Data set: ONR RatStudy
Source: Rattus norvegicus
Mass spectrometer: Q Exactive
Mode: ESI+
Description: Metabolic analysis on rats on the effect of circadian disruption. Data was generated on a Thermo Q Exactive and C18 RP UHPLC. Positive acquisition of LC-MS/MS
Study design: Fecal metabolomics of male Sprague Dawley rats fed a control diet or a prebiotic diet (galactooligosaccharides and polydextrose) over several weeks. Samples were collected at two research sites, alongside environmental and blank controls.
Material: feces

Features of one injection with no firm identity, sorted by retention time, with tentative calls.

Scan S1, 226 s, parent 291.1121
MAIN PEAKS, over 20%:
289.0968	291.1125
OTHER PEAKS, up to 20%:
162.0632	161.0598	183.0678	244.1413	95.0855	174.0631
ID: Ranked ion formulas (unconfirmed): C10H19N4O4S+, score 0.09. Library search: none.

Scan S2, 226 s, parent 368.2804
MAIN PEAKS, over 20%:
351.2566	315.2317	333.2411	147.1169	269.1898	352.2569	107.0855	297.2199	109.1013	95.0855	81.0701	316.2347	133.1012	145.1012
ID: Best ion formula, uncertain: C21H38NO4+. This spectrum alone may not be enough to confirm it. (p = 0.52).
Assigned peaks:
81.0701 C6H9+
95.0855 C7H11+
107.0855 C8H11+
109.1013 C8H13+
133.1012 C10H13+
145.1012 C11H13+
147.1169 C11H15+
269.1898 C19H25O+ (C2H13NO3 lost)
297.2199 C21H29O+ (H9NO3 lost)
315.2317 C21H31O2+ (2 H2O + NH3 lost)
333.2411 C21H33O3+ (H2O + NH3 lost)

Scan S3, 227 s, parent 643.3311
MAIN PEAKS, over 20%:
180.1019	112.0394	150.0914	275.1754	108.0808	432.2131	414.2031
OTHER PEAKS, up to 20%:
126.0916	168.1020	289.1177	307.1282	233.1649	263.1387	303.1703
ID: Low-mass fragments fit 112.0394 C5H6NO2+, 108.0808 C7H10N+. Formula: undetermined. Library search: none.

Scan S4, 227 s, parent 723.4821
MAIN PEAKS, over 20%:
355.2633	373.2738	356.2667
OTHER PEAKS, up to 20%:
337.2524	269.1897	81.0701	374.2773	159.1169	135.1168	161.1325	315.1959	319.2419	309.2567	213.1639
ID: Best ion formula, uncertain: C42H68NaO8+. This ion alone may not settle the call. (p = 0.67).
Assigned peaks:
81.0701 C6H9+
135.1168 C10H15+
159.1169 C12H15+
161.1325 C12H17+
213.1639 C16H21+
315.1959 C20H27O3+

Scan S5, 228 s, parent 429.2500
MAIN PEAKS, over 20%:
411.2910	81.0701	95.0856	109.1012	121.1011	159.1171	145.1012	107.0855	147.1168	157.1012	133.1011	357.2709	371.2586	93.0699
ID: Low-mass fragments fit 159.1171 C12H15+, 157.1012 C12H13+, 147.1168 C11H15+, 145.1012 C11H13+, 133.1011 C10H13+, 109.1012 C8H13+, 107.0855 C8H11+, 95.0856 C7H11+, 93.0699 C7H9+, 81.0701 C6H9+. Formula: undetermined. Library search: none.

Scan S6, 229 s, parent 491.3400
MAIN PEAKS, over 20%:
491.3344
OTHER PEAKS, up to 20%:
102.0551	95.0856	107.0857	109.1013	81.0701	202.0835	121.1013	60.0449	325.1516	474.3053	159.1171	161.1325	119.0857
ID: Best ion formula, uncertain: C29H47O6+. This ion alone may not settle the call. (p = 0.60).
Assigned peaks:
81.0701 C6H9+
95.0856 C7H11+
107.0857 C8H11+
109.1013 C8H13+
119.0857 C9H11+
159.1171 C12H15+
161.1325 C12H17+
491.3344 C29H47O6+ precursor

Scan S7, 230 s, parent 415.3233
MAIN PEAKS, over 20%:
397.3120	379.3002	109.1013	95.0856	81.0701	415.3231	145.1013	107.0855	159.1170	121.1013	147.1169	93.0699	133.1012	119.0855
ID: Best ion formula, uncertain: C27H43O3+. A better scan would help confirm this. (p = 0.80).
Assigned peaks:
81.0701 C6H9+
93.0699 C7H9+
95.0856 C7H11+
107.0855 C8H11+
109.1013 C8H13+
119.0855 C9H11+
133.1012 C10H13+
145.1013 C11H13+
147.1169 C11H15+
159.1170 C12H15+
379.3002 C27H39O+ (2 H2O lost)
397.3120 C27H41O2+ (H2O lost)
415.3231 C27H43O3+ precursor

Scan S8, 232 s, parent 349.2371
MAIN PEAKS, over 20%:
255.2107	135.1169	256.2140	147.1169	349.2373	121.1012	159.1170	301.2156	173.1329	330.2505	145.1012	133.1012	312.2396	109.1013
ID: Likely formula C21H32O4 ([M+H]+, ion C21H33O4+). (p = 0.82).
Assigned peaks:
109.1013 C8H13+
133.1012 C10H13+
135.1169 C10H15+
145.1012 C11H13+
147.1169 C11H15+
159.1170 C12H15+ (C9H18O4 lost)
173.1329 C13H17+ (C8H16O4 lost)
255.2107 C19H27+ (C2H6O4 lost)
301.2156 C20H29O2+ (CH4O2 lost)
349.2373 C21H33O4+ precursor

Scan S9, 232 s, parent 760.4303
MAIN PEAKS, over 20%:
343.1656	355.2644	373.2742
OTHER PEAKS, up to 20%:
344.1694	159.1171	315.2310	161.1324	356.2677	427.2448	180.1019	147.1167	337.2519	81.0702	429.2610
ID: Low-mass fragments fit 161.1324 C12H17+, 159.1171 C12H15+, 147.1167 C11H15+, 81.0702 C6H9+. Formula: undetermined. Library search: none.

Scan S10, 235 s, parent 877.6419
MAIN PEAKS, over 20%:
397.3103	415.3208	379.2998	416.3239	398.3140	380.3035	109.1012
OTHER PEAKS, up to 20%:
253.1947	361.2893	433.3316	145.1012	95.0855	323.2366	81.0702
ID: Low-mass fragments fit 145.1012 C11H13+, 109.1012 C8H13+, 95.0855 C7H11+, 81.0702 C6H9+. Formula: undetermined. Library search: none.

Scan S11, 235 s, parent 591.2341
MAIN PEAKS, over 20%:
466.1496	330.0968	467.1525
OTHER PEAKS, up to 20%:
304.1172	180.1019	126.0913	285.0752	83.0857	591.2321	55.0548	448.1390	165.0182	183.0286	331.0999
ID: Low-mass fragments fit 83.0857 C6H11+, 55.0548 C4H7+. Formula: undetermined. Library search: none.

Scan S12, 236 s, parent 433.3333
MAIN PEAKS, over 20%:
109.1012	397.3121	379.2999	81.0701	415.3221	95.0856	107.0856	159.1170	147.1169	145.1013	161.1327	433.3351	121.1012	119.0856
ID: Precursor loses H2O to 415.3221, 2 H2O to 397.3121, 3 H2O to 379.2999. Low-mass fragments fit 161.1327 C12H17+, 159.1170 C12H15+, 147.1169 C11H15+, 145.1013 C11H13+, 119.0856 C9H11+, 109.1012 C8H13+, 107.0856 C8H11+, 95.0856 C7H11+, 81.0701 C6H9+. Formula: undetermined. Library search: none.

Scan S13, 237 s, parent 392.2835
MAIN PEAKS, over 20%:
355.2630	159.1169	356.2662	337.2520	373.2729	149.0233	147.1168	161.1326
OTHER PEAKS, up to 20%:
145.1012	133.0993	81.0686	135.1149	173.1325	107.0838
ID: Low-mass fragments fit 173.1325 C13H17+, 161.1326 C12H17+, 159.1169 C12H15+, 147.1168 C11H15+, 145.1012 C11H13+. Formula: undetermined. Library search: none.

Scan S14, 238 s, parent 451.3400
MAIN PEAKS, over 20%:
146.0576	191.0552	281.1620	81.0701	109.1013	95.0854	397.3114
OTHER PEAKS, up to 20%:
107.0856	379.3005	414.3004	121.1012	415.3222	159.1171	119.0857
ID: Composition C27H47O5+; not identified further. A better scan would help confirm this. (p = 0.92).
Assigned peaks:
81.0701 C6H9+
95.0854 C7H11+
107.0856 C8H11+
109.1013 C8H13+
119.0857 C9H11+
159.1171 C12H15+
379.3005 C27H39O+ (H8O4 lost)
397.3114 C27H41O2+ (3 H2O lost)
415.3222 C27H43O3+ (2 H2O lost)

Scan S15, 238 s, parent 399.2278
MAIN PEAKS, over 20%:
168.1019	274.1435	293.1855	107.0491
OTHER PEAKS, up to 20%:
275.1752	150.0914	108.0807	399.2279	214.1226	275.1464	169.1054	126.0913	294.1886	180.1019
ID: Likely formula C23H30N2O4 ([M+H]+, ion C23H31N2O4+). (p = 0.84).
Assigned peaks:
107.0491 C7H7O+
108.0807 C7H10N+
126.0913 C7H12NO+
150.0914 C9H12NO+
168.1019 C9H14NO2+
180.1019 C10H14NO2+
214.1226 C14H16NO+ (C9H15NO3 lost)
274.1435 C16H20NO3+ (C7H11NO lost)
275.1752 C16H23N2O2+ (C7H8O2 lost)
293.1855 C16H25N2O3+ (C7H6O lost)
399.2279 C23H31N2O4+ precursor

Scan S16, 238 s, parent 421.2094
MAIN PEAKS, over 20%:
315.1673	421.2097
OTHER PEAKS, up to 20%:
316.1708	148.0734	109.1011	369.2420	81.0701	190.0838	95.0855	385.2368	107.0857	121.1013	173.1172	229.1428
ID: Likely formula C23H30N2O4 ([M+Na]+, ion C23H30N2NaO4+). (p = 0.71).
Assigned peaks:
81.0701 C6H9+
95.0855 C7H11+
109.1011 C8H13+
148.0734 C7H11NNaO+
190.0838 C9H13NNaO2+
315.1673 C16H24N2NaO3+ (C7H6O lost)
421.2097 C23H30N2NaO4+ precursor

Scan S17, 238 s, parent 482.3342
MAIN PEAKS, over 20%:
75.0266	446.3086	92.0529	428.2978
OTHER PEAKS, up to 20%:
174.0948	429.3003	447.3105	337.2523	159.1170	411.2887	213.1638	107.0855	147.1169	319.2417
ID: Low-mass fragments fit 159.1170 C12H15+, 147.1169 C11H15+, 107.0855 C8H11+. Formula: undetermined. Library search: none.

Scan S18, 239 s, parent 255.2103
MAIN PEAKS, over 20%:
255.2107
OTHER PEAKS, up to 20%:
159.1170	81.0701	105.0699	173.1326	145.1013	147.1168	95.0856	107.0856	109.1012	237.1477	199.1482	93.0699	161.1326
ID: Best ion formula, uncertain: C19H27+. (p = 0.84).
Assigned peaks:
81.0701 C6H9+ (C13H18 lost)
93.0699 C7H9+ (C12H18 lost)
95.0856 C7H11+ (C12H16 lost)
105.0699 C8H9+ (C11H18 lost)
107.0856 C8H11+ (C11H16 lost)
109.1012 C8H13+ (C11H14 lost)
145.1013 C11H13+ (C8H14 lost)
147.1168 C11H15+ (C8H12 lost)
159.1170 C12H15+ (C7H12 lost)
161.1326 C12H17+ (C7H10 lost)
173.1326 C13H17+ (C6H10 lost)
199.1482 C15H19+ (C4H8 lost)
255.2107 C19H27+ precursor

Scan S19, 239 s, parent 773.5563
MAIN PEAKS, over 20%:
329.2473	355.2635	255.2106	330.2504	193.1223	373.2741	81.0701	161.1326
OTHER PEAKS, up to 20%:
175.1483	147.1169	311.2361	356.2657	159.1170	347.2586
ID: Low-mass fragments fit 161.1326 C12H17+, 159.1170 C12H15+, 147.1169 C11H15+, 81.0701 C6H9+. Formula: undetermined. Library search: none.

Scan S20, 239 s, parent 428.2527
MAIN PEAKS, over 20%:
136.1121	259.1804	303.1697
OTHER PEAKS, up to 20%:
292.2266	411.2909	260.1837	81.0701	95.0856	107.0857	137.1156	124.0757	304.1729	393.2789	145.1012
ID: Low-mass fragments fit 145.1012 C11H13+, 136.1121 C9H14N+, 107.0857 C8H11+, 95.0856 C7H11+, 81.0701 C6H9+. Formula: undetermined. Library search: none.

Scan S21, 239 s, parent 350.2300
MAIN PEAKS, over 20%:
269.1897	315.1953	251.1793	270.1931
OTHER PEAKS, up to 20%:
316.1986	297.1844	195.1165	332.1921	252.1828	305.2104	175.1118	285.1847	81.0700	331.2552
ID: [M+NH4]+ of C20H28O4; a weak lead is CC(C)(O)c1ccc2c(c1)C(O)CC1C(C)(C(=O)O)CCCC21C or something close to it. (p = 0.65).
Assigned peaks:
81.0700 C6H9+
175.1118 C12H15O+ (C8H17NO3 lost)
251.1793 C19H23+ (CH9NO4 lost)
269.1897 C19H25O+ (CH7NO3 lost)
285.1847 C19H25O2+ (CH7NO2 lost)
297.1844 C20H25O2+ (2 H2O + NH3 lost)
305.2104 C19H29O3+ (CH3NO lost)
315.1953 C20H27O3+ (H2O + NH3 lost)
Chance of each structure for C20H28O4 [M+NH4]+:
CC(C)(O)c1ccc2c(c1)C(O)CC1C(C)(C(=O)O)CCCC21C (28%)
CC(CO)c1ccc2c(c1)C(O)CC1C(C)(C(=O)O)CCCC21C (12%)
1beta,7beta-Dihydroxydehydroabietic acid, CC(C)c1ccc2c(c1)C(O)CC1C(C)(C(=O)O)CCC(O)C21C (5%)
CC(C)(O)c1ccc2c(c1)CCC1C(C)(C(=O)O)CCC(O)C21C (3%)
CC(O)(CO)c1ccc2c(c1)CCC1C(C)(C(=O)O)CCCC21C (3%)
not listed (49%)

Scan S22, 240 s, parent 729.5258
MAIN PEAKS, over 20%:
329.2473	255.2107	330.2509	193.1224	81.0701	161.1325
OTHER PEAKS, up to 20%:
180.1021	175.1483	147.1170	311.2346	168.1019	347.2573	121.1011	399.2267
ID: Best ion formula, uncertain: C44H73O8+. Class: Steroids and steroid derivatives. (p = 0.78).
Assigned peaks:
81.0701 C6H9+
147.1170 C11H15+
161.1325 C12H17+
175.1483 C13H19+
193.1224 C12H17O2+
255.2107 C19H27+
329.2473 C22H33O2+
347.2573 C22H35O3+
Chance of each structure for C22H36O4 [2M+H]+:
Bis-nor-chenodeoxycholic-acid, CC(C(=O)O)C1CCC2C3C(O)CC4CC(O)CCC4(C)C3CCC12C (5%)
Dinorhyodeoxycholic acid, CC(C(=O)O)C1CCC2C3CC(O)C4CC(O)CCC4(C)C3CCC12C (5%)
not listed (90%)

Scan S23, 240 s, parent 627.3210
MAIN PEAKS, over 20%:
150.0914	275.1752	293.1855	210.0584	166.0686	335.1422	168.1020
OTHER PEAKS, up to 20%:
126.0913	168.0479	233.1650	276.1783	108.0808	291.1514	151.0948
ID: Best ion formula, uncertain: C33H47N4O6S+. (p = 0.81).
Assigned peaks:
108.0808 C7H10N+
126.0913 C7H12NO+
150.0914 C9H12NO+
166.0686 C9H12NS+
168.0479 C8H10NOS+
168.1020 C9H14NO2+
210.0584 C10H12NO2S+
233.1650 C14H21N2O+
275.1752 C16H23N2O2+
293.1855 C16H25N2O3+

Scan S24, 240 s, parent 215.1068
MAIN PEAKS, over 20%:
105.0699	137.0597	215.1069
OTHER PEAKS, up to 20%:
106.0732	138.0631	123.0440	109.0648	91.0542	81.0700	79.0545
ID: [M+H]+ of C14H14O2; a weak lead is Dihydropinosylvin, Oc1cc(O)cc(CCc2ccccc2)c1 or something close to it. Class: Stilbenes. (p = 0.51).
Assigned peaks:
105.0699 C8H9+ (C6H6O2 lost)
123.0440 C7H7O2+ (C7H8 lost)
137.0597 C8H9O2+ (C6H6 lost)
215.1069 C14H15O2+ precursor
Chance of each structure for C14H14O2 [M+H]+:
Phenylethyl resorcinol, CC(c1ccccc1)c1ccc(O)cc1O (30%)
Dihydropinosylvin, Oc1cc(O)cc(CCc2ccccc2)c1 (15%)
2-(1-phenylethyl)benzene-1,3-diol, CC(c1ccccc1)c1c(O)cccc1O (5%)
not listed (50%)

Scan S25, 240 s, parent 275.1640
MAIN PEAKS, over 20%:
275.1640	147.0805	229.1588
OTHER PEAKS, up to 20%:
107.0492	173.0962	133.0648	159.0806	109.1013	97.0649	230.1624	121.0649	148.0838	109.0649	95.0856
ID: [M+H]+ of C17H22O3; best candidate, uncertain: Podocarpic acid, CC1(C(=O)O)CCCC2(C)c3cc(O)ccc3CCC12. Class: Prenol lipids. (p = 0.61).
Assigned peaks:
95.0856 C7H11+ (C10H12O3 lost)
97.0649 C6H9O+ (C11H14O2 lost)
107.0492 C7H7O+ (C10H16O2 lost)
109.0649 C7H9O+ (C10H14O2 lost)
109.1013 C8H13+ (C9H10O3 lost)
121.0649 C8H9O+ (C9H14O2 lost)
133.0648 C9H9O+ (C8H14O2 lost)
147.0805 C10H11O+ (C7H12O2 lost)
159.0806 C11H11O+ (C6H12O2 lost)
173.0962 C12H13O+ (C5H10O2 lost)
229.1588 C16H21O+ (CH2O2 lost)
275.1640 C17H23O3+ precursor
Chance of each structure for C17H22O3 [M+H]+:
Podocarpic acid, CC1(C(=O)O)CCCC2(C)c3cc(O)ccc3CCC12 (61%)
13-Hydroxy-8,11,13-podocarpatrien-18-oic acid, CC1(C(=O)O)CCCC2(C)c3ccc(O)cc3CCC12 (9%)
CC12CCC(=O)C=C1CCC1C2=CCCC1(C)C(=O)O (7%)
not listed (23%)

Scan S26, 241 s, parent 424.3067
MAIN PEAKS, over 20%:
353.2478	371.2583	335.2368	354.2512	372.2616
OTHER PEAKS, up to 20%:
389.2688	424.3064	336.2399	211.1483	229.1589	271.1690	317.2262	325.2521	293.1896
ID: Likely 3-Dehydrocholic acid, CC(CCC(=O)O)C1CCC2C3C(O)CC4CC(=O)CCC4(C)C3CC(O)C12C or a close isomer (C24H38O5, [M+NH4]+). Class: Steroids and steroid derivatives. A better scan would help confirm this. (p = 0.82).
Assigned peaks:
211.1483 C16H19+
229.1589 C16H21O+ (C8H21NO4 lost)
293.1896 C21H25O+ (C3H17NO4 lost)
325.2521 C23H33O+ (CH9NO4 lost)
335.2368 C24H31O+ (H11NO4 lost)
353.2478 C24H33O2+ (H9NO3 lost)
371.2583 C24H35O3+ (2 H2O + NH3 lost)
389.2688 C24H37O4+ (H2O + NH3 lost)
424.3064 C24H42NO5+ precursor
Chance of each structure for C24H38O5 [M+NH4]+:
3-Dehydrocholic acid, CC(CCC(=O)O)C1CCC2C3C(O)CC4CC(=O)CCC4(C)C3CC(O)C12C (35%)
not listed (65%)

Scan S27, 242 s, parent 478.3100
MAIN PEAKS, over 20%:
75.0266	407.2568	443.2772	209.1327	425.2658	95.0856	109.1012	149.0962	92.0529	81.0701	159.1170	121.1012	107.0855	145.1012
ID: Low-mass fragments fit 159.1170 C12H15+, 145.1012 C11H13+, 109.1012 C8H13+, 107.0855 C8H11+, 95.0856 C7H11+, 81.0701 C6H9+. Formula: undetermined. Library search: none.

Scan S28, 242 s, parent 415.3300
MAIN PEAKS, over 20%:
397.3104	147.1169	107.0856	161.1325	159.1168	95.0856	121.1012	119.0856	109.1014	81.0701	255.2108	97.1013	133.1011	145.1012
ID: Low-mass fragments fit 161.1325 C12H17+, 159.1168 C12H15+, 147.1169 C11H15+, 145.1012 C11H13+, 133.1011 C10H13+, 119.0856 C9H11+, 109.1014 C8H13+, 107.0856 C8H11+, 97.1013 C7H13+, 95.0856 C7H11+, 81.0701 C6H9+. Formula: undetermined. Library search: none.

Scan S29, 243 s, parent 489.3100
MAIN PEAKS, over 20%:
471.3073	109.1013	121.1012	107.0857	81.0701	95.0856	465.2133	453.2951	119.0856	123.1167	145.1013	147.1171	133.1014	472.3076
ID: Low-mass fragments fit 147.1171 C11H15+, 145.1013 C11H13+, 133.1014 C10H13+, 123.1167 C9H15+, 119.0856 C9H11+, 109.1013 C8H13+, 107.0857 C8H11+, 95.0856 C7H11+, 81.0701 C6H9+. Formula: undetermined. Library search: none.
